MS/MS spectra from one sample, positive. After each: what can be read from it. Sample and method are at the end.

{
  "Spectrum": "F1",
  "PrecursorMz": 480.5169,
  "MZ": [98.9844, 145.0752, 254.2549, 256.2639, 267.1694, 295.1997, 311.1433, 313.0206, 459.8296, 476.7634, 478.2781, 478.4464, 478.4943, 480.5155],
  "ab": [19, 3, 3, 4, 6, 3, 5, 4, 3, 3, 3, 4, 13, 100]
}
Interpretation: Tentative composition C32H66NO+. A better scan would help confirm this. RT = 9.3 min

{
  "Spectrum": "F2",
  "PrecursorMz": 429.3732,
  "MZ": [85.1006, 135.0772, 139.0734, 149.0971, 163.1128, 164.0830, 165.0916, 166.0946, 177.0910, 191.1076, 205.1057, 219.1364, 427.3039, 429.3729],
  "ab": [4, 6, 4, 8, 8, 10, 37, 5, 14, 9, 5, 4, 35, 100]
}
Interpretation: The ion is C29H49O2+. RT = 9.7 min

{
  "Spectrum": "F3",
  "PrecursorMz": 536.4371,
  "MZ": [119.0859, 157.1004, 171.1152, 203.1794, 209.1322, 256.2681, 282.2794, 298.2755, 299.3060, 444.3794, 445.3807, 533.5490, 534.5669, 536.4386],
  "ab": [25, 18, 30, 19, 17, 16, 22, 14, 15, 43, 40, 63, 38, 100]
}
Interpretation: By mass alone: 157.1004 C12H13+, 119.0859 C9H11+. No confident formula. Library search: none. RT = 10.0 min

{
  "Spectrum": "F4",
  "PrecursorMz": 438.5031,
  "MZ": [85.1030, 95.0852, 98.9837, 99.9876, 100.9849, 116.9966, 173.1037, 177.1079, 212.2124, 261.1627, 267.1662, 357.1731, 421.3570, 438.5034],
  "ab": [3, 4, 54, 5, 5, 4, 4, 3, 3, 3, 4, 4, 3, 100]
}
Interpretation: Likely inorganic or metal-containing ion. Confidence 0.80. RT = 10.1 min

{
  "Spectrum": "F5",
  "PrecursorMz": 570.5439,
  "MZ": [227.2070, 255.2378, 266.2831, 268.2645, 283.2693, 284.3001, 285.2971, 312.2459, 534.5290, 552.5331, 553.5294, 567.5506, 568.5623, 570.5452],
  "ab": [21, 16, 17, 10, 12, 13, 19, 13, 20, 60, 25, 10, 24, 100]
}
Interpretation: Probably Cer 35:0;O3, C35H71NO4, as [M+H]+. RT = 9.6 min

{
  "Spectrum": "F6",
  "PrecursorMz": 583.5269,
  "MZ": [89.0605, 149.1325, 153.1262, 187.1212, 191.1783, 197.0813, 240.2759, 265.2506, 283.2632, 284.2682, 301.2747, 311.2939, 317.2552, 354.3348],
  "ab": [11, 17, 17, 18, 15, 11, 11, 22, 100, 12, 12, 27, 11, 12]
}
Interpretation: Tentative composition C36H71O5+. Class: Fatty Acyls. Confidence 0.79. RT = 9.6 min.
Ranked candidates for C36H70O5 [M+H]+: 12-(12-hydroxyoctadecanoyloxy)octadecanoic acid, CCCCCCC(O)CCCCCCCCCCC(=O)OC(CCCCCC)CCCCCCCCCCC(=O)O: 0.04; 12-(7-hydroxyoctadecanoyloxy)octadecanoic acid, CCCCCCCCCCCC(O)CCCCCC(=O)OC(CCCCCC)CCCCCCCCCCC(=O)O: 0.04; 4-(12-hydroxyoctadecanoyloxy)octadecanoic acid, CCCCCCCCCCCCCCC(CCC(=O)O)OC(=O)CCCCCCCCCCC(O)CCCCCC: 0.03; not listed: 0.89
Peak formulas, by exact mass: 311.2939 C20H39O2+; 301.2747 C18H37O3+; 283.2632 C18H35O2+; 265.2506 C18H33O+; 191.1783 C14H23+; 153.1262 C10H17O+; 149.1325 C11H17+

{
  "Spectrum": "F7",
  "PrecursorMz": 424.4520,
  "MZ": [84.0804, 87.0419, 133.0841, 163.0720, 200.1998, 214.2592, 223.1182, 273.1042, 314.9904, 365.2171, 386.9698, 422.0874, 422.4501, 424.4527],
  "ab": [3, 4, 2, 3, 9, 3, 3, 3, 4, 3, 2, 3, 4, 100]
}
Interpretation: The ion is C28H58NO+. A better scan would help confirm this. RT = 9.9 min

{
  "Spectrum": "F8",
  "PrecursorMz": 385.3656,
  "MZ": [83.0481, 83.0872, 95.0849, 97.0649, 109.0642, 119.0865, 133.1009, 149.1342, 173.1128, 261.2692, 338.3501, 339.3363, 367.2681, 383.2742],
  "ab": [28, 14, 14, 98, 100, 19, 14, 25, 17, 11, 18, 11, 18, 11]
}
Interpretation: By mass alone: 97.0649 C6H9O+, 95.0849 C7H11+. Tentative formulas, best first: C24H49O3+ (38% of fragment height). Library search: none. RT = 9.4 min

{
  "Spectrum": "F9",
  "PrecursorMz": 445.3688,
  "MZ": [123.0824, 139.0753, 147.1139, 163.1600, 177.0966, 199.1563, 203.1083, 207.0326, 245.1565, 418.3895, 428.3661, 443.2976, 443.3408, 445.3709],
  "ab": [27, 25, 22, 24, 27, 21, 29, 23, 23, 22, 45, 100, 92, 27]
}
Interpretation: Tentative composition C29H49O3+. A better scan would help confirm this. Some main peaks are unassigned, so the spectrum may be mixed. RT = 9.2 min

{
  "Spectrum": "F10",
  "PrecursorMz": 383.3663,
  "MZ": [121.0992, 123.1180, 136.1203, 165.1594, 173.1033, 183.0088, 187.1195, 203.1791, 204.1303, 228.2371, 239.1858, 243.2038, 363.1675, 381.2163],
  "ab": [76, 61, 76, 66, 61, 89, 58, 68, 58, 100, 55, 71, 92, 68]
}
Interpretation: The ion is C28H47+. A better scan would help confirm this. Some main peaks are unassigned, so the spectrum may be mixed. RT = 9.9 min

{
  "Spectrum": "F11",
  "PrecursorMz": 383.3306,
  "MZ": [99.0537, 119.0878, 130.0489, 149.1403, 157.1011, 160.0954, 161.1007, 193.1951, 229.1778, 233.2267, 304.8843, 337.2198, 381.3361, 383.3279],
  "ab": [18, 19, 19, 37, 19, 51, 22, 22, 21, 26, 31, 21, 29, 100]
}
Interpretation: Tentative composition C27H43O+. A better scan would help confirm this. RT = 9.2 min

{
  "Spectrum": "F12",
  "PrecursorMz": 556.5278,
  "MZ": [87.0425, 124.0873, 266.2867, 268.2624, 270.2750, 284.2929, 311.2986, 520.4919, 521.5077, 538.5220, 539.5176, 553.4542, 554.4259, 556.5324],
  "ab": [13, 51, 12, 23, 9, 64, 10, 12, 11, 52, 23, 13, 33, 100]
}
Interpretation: Tentatively the lipid Cer 34:0;O3 (C34H69NO4, [M+H]+). RT = 9.4 min

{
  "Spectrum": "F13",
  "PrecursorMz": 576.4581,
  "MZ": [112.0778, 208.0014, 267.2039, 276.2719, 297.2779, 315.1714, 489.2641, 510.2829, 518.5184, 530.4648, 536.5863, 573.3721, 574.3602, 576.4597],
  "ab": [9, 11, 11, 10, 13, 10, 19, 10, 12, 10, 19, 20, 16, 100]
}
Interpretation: Tentative composition C33H63NNaO5+. This ion alone may not settle the call. RT = 9.5 min

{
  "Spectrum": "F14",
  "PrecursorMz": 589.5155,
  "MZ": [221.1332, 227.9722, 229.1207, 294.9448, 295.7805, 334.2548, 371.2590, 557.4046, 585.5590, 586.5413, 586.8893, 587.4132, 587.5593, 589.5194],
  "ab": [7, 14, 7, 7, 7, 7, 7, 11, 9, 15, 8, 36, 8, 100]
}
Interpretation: Tentative composition C36H70NaO4+. This ion alone may not settle the call. RT = 10.0 min

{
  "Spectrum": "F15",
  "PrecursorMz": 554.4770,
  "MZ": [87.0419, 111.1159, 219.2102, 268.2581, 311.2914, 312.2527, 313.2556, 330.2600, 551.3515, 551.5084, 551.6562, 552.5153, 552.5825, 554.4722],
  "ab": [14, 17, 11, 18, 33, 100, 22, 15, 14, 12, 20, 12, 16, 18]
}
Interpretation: Tentative composition C33H64NO5+. RT = 9.6 min

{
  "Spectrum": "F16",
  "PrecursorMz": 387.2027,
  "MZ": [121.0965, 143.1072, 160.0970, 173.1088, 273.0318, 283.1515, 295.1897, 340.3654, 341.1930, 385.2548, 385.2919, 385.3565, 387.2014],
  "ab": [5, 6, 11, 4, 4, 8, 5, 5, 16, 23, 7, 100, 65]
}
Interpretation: By mass alone: 160.0970 C7H14NO3+, 143.1072 C8H15O2+, 121.0965 C4H13N2O2+. No confident formula. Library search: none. RT = 9.9 min

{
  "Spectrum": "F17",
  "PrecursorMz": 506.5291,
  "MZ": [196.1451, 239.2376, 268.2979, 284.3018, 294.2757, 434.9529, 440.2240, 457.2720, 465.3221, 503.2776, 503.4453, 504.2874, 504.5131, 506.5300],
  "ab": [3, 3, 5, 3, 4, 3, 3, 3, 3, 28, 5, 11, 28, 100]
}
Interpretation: Tentative composition C34H68NO+. RT = 9.5 min

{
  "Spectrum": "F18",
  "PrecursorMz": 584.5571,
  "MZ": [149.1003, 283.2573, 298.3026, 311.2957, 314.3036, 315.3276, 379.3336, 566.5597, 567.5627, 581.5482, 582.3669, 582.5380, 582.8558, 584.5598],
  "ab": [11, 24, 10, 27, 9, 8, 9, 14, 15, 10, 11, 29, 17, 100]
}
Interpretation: Tentative composition C36H74NO4+. A better scan would help confirm this. RT = 9.9 min

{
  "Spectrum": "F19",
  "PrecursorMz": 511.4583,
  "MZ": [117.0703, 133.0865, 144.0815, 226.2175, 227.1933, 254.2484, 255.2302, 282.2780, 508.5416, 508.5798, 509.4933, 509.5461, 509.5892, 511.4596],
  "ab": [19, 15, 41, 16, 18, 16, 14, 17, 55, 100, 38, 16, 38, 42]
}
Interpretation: Tentative composition C34H59N2O+. A better scan would help confirm this. Some main peaks are unassigned, so the spectrum may be mixed. RT = 9.7 min

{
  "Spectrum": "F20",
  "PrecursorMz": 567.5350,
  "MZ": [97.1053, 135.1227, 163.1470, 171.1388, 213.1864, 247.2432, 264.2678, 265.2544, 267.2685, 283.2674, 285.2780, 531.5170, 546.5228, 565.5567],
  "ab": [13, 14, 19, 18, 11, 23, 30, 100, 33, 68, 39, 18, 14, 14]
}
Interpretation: The ion is C36H71O4+. A better scan would help confirm this. RT = 10.0 min

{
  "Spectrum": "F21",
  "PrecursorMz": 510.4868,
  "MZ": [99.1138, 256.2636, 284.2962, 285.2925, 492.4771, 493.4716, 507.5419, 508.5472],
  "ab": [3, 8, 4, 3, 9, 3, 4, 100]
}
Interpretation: Tentative composition C32H64NO3+. Some main peaks are unassigned, so the spectrum may be mixed. RT = 9.4 min

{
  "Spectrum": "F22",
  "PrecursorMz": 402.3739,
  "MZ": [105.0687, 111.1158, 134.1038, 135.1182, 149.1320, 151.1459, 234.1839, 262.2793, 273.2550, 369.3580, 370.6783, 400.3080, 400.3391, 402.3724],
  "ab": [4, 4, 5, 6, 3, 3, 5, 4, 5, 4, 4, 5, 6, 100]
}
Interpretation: Tentative composition C27H48NO+. RT = 9.4 min

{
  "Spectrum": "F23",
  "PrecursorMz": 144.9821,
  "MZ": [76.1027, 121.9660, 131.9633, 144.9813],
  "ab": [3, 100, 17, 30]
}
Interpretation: Likely inorganic or metal-containing ion. Confidence 0.80. RT = 9.9 min

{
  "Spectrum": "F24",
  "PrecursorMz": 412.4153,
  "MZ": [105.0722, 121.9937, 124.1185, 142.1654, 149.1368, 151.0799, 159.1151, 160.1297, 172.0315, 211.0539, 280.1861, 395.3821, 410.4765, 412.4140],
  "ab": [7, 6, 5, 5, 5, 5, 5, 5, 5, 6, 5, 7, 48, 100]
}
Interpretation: Tentative composition C26H54NO2+. A better scan would help confirm this. RT = 9.2 min

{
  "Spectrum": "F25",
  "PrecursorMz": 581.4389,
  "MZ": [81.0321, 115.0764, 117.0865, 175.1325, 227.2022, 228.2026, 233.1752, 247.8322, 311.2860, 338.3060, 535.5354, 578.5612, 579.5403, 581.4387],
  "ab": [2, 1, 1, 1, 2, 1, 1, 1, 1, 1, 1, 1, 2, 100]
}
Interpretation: Tentative composition C32H62NaO7+. A better scan would help confirm this. RT = 9.2 min

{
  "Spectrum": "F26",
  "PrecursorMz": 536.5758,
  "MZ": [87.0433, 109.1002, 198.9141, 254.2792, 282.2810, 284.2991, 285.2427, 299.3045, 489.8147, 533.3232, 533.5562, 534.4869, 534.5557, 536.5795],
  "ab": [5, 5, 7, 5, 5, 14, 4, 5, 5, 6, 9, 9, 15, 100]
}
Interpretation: By mass alone: 109.1002 C8H13+, 87.0433 C4H7O2+. No confident formula. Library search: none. RT = 9.3 min

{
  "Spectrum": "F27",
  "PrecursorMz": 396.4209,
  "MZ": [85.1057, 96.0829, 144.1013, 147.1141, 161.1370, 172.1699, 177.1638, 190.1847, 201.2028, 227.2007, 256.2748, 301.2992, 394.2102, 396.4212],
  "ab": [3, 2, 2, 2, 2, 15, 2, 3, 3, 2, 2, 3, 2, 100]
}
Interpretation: The ion is C26H54NO+. A better scan would help confirm this. RT = 9.4 min

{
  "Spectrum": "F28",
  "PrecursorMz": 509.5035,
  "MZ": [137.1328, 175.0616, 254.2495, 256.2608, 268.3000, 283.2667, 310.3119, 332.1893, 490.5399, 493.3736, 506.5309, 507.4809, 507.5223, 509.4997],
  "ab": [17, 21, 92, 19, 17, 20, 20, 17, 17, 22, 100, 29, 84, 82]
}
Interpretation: Tentative composition C32H65N2O2+. A better scan would help confirm this. RT = 9.7 min

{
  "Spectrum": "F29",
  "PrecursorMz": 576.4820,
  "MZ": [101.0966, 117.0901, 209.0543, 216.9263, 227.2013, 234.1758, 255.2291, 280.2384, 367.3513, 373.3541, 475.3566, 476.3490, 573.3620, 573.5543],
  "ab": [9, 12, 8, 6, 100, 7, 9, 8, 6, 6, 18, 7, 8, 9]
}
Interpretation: Tentative composition C32H66NO7+. A better scan would help confirm this. Confidence 0.81. RT = 9.2 min.
Ranked candidates for C32H62O7 [M+NH4]+: CCCCCCCCCCCC(=O)OCCOCCOCCOCCOC(=O)CCCCCCCCCCC: 0.13; not listed: 0.87
Peak formulas, by exact mass: 227.2013 C14H27O2+; 117.0901 C6H13O2+; 101.0966 C6H13O+

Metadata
Organism: Homo sapiens
Mass spectrometer: maXis
Study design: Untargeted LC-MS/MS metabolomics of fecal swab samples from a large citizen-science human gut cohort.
Material: feces
Extract: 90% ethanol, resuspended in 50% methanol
Study: AmericanGut3K dataset
Keywords: Fecal
